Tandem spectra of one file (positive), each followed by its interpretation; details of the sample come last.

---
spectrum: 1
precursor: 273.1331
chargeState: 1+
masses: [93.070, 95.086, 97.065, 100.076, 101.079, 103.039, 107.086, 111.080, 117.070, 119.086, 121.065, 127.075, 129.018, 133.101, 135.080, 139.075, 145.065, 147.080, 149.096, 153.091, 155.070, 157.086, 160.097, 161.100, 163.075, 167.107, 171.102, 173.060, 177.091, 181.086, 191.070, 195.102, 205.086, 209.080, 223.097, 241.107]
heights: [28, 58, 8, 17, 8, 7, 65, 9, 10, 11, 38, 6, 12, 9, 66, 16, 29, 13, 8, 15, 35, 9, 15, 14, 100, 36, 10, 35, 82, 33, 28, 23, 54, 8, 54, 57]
By mass alone: 171.102 C9H15O3+, 167.107 C10H15O2+, 157.086 C8H13O3+, 155.070 C8H11O3+, 149.096 C10H13O+, 139.075 C8H11O2+, 135.080 C9H11O+, 133.101 C10H13+, 129.018 C5H5O4+, 127.075 C7H11O2+, 121.065 C8H9O+, 119.086 C9H11+, 111.080 C7H11O+, 107.086 C8H11+, 103.039 C4H7O3+, 100.076 C5H10NO+, 97.065 C6H9O+, 95.086 C7H11+, 93.070 C7H9+. Retention 428 s.

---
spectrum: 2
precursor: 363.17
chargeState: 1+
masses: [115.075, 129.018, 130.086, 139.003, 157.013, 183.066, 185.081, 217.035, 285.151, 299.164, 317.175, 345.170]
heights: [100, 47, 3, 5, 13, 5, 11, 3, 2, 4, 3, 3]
By mass alone: 157.013 C6H5O5+, 129.018 C5H5O4+, 115.075 C6H11O2+. Retention 425 s.

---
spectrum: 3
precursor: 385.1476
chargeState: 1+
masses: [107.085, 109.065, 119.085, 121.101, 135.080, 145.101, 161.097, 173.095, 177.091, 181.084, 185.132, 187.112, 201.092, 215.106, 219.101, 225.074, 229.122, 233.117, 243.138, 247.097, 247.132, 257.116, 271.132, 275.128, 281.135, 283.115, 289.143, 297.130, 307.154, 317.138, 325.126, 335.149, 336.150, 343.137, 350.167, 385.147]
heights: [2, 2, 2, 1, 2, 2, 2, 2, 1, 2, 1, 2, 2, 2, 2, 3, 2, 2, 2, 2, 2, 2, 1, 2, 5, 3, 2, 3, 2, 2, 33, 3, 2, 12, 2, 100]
By mass alone: 145.101 C11H13+, 135.080 C9H11O+, 119.085 C9H11+, 109.065 C7H9O+. Retention 426 s.

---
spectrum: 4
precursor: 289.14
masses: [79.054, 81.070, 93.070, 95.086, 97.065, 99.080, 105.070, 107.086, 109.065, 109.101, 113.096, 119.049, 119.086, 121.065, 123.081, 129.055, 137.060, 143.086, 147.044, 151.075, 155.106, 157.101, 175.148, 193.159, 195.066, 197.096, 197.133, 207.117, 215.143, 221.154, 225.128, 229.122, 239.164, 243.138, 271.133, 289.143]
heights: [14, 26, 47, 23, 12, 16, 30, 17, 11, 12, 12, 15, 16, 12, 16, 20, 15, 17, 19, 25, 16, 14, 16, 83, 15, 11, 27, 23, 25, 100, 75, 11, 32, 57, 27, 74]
By mass alone: 155.106 C9H15O2+, 151.075 C9H11O2+, 129.055 C6H9O3+, 123.081 C8H11O+, 121.065 C8H9O+, 119.086 C9H11+, 113.096 C7H13O+, 109.101 C8H13+, 109.065 C7H9O+, 107.086 C8H11+, 105.070 C8H9+, 99.080 C6H11O+, 97.065 C6H9O+, 95.086 C7H11+, 93.070 C7H9+, 81.070 C6H9+, 79.054 C6H7+. Retention 430 s.

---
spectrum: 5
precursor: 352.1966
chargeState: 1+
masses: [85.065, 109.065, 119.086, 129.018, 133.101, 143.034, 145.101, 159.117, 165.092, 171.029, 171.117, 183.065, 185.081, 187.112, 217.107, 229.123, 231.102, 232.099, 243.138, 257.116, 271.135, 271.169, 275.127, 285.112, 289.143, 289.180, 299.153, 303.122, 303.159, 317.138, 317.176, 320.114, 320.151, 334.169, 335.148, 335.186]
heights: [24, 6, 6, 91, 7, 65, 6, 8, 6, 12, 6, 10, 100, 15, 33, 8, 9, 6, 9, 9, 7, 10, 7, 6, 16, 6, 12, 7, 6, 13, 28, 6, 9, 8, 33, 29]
By mass alone: 145.101 C11H13+, 143.034 C6H7O4+, 133.101 C10H13+, 129.018 C5H5O4+, 119.086 C9H11+, 109.065 C7H9O+, 85.065 C5H9O+. Retention 424 s.

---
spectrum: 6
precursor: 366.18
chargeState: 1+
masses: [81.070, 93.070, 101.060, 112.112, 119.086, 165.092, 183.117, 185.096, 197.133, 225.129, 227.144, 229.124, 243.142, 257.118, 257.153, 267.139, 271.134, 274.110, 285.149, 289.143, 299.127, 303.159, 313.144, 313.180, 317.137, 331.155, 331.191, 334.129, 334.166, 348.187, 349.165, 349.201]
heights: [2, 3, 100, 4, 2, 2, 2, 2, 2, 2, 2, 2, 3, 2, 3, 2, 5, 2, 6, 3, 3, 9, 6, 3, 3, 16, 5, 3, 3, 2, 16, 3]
Reads as metal adduct ion. Retention 429 s.

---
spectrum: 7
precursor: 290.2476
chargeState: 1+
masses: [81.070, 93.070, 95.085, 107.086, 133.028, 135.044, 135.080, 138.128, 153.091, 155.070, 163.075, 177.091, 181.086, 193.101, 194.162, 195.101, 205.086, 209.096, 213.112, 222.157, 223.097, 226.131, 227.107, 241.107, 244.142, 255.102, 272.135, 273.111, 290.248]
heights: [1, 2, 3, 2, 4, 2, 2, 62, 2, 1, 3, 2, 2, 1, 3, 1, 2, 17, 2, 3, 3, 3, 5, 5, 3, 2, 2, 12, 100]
By mass alone: 138.128 C9H16N+. Retention 430 s.

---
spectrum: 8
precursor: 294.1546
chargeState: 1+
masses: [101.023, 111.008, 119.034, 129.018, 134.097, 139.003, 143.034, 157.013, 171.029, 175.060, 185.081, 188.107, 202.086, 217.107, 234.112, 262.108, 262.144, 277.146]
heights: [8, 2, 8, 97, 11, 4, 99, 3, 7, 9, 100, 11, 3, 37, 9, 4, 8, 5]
By mass alone: 119.034 C4H7O4+, 101.023 C4H5O3+. Retention 432 s.

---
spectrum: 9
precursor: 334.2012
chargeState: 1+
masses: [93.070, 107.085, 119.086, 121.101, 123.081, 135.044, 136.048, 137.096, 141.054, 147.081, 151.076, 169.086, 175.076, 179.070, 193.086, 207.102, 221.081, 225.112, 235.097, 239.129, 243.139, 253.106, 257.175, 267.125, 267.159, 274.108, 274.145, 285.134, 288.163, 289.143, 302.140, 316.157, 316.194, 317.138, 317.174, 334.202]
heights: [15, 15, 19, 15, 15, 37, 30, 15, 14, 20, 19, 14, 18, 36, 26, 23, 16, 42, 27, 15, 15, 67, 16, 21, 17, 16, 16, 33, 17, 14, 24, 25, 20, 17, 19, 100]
By mass alone: 169.086 C9H13O3+, 151.076 C9H11O2+, 141.054 C7H9O3+, 137.096 C9H13O+, 123.081 C8H11O+, 121.101 C9H13+, 119.086 C9H11+, 107.085 C8H11+, 93.070 C7H9+. Retention 430 s.

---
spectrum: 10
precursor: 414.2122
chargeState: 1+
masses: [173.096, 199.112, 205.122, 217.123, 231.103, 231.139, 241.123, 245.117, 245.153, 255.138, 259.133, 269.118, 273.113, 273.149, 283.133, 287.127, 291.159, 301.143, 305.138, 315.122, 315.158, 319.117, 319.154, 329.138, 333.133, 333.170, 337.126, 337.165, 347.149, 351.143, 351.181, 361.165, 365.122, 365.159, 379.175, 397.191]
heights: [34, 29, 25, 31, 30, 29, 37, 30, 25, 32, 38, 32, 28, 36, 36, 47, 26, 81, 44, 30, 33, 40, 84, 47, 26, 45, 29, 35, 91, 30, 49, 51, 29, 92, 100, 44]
Unassigned. Retention 430 s.

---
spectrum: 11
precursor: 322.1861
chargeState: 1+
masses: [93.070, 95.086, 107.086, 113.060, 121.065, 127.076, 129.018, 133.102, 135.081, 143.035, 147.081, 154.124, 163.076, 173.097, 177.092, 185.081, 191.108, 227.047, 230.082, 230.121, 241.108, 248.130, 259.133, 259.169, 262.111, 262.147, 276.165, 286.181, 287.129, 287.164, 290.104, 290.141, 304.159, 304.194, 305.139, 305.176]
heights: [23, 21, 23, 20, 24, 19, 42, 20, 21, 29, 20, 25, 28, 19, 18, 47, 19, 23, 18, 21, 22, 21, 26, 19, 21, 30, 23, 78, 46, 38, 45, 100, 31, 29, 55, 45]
By mass alone: 127.076 C7H11O2+, 121.065 C8H9O+, 113.060 C6H9O2+, 107.086 C8H11+, 95.086 C7H11+, 93.070 C7H9+. Retention 431 s.

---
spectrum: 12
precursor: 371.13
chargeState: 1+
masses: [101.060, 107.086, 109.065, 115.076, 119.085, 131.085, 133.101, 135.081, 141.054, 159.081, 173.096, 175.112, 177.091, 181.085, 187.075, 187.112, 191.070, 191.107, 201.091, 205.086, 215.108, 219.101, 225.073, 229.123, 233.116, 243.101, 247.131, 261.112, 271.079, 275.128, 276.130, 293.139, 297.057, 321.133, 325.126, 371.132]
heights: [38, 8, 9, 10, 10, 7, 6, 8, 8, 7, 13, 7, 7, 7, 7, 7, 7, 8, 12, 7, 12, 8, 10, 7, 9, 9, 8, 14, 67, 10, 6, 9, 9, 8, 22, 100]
By mass alone: 135.081 C9H11O+, 133.101 C10H13+, 131.085 C10H11+, 119.085 C9H11+, 115.076 C6H11O2+, 109.065 C7H9O+, 107.086 C8H11+, 101.060 C5H9O2+. Retention 427 s.

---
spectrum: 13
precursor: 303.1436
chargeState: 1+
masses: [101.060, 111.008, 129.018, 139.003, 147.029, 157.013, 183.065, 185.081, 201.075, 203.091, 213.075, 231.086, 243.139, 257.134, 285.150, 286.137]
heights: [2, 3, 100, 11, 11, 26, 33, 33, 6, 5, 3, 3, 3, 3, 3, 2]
By mass alone: 157.013 C6H5O5+, 147.029 C5H7O5+, 129.018 C5H5O4+. Retention 426 s.

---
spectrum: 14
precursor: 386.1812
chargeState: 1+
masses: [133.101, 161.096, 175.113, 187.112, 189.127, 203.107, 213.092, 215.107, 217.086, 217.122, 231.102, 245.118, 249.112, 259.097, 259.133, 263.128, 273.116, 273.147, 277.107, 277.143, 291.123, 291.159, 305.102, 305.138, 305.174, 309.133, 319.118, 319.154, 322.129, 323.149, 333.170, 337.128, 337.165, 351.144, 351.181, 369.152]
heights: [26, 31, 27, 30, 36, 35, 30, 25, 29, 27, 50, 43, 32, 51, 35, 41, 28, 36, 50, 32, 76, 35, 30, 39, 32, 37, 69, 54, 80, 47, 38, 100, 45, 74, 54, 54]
By mass alone: 133.101 C10H13+. Retention 422 s.

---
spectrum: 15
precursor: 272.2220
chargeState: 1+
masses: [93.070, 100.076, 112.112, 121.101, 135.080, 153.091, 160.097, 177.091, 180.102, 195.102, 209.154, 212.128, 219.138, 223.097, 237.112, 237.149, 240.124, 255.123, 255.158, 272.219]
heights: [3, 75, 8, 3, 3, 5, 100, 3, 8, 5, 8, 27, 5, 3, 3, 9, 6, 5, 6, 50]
By mass alone: 160.097 C7H14NO3+, 112.112 C7H14N+, 100.076 C5H10NO+. Retention 431 s.

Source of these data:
Source given for the study: environmental samples
MS platform: Q Exactive
Study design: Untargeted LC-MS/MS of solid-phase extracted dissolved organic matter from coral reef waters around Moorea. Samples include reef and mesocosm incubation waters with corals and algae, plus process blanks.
Extract: solid-phase extraction (PPL)
Material: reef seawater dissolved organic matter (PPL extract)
Setting: coral reef, Moorea
Title: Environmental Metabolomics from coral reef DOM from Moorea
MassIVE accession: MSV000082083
